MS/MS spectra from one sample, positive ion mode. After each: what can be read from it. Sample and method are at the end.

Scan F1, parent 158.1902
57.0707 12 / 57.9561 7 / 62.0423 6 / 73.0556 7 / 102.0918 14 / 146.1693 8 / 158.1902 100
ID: Composition C10H24N+; not identified further. RT 3038 s.

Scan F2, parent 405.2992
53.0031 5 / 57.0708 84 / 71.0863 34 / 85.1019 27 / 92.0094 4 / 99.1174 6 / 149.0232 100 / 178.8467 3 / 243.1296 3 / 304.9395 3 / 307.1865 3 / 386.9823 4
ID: Ion C25H41O4+, likely [M+H]+ of C25H40O4; structure open. Class: Benzene and substituted derivatives. Confidence 0.98. RT 3041 s.
Ranked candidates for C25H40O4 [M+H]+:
- 1-O-heptyl 2-O-(8-methylnonyl) benzene-1,2-dicarboxylate, CCCCCCCOC(=O)c1ccccc1C(=O)OCCCCCCCC(C)C, p=0.20
- CC(C)CCCCCCCOC(=O)c1ccccc1C(=O)OCCCCC(C)C (in silico), p=0.10
- CC(C)CCCCCCOC(=O)c1ccccc1C(=O)OCCCCCC(C)C, p=0.05
- CCCCCCCCCCOC(=O)c1ccccc1C(=O)OC(C(C)C)C(C)C, p=0.04
- none of these, p=0.61
Peaks:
- 53.0031 C3HO+
- 57.0708 C4H9+
- 71.0863 C5H11+
- 85.1019 C6H13+
- 99.1174 C7H15+
- 149.0232 C8H5O3+

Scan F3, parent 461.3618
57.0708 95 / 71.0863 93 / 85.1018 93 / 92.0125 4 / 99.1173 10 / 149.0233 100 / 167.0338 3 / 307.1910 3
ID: [M+H]+ of C29H48O4; a weak lead is CC(C)CCCCCCCCOC(=O)c1ccccc1C(=O)OCCCCCCCC(C)C or something close to it. Class: Benzene and substituted derivatives. Confidence 0.51. RT 3029 s.
Ranked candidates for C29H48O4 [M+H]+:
- CC(C)CCCCCCCCOC(=O)c1ccccc1C(=O)OCCCCCCCC(C)C, p=0.16
- 1-O-decyl 2-O-undecyl benzene-1,2-dicarboxylate, CCCCCCCCCCCOC(=O)c1ccccc1C(=O)OCCCCCCCCCC, p=0.08
- CC(C)CCCCCCCCCCOC(=O)c1ccccc1C(=O)OCCCCCC(C)C, p=0.05
- 1-O-decyl 2-O-(9-methyldecyl) benzene-1,2-dicarboxylate, CCCCCCCCCCOC(=O)c1ccccc1C(=O)OCCCCCCCCC(C)C, p=0.04
- 2-O-(8-methylnonyl) 1-O-undecyl benzene-1,2-dicarboxylate, CCCCCCCCCCCOC(=O)c1ccccc1C(=O)OCCCCCCCC(C)C, p=0.03
- none of these, p=0.64
Peaks:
- 57.0708 C4H9+
- 71.0863 C5H11+
- 85.1018 C6H13+
- 99.1173 C7H15+
- 149.0233 C8H5O3+

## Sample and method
Instrument: Q Exactive
This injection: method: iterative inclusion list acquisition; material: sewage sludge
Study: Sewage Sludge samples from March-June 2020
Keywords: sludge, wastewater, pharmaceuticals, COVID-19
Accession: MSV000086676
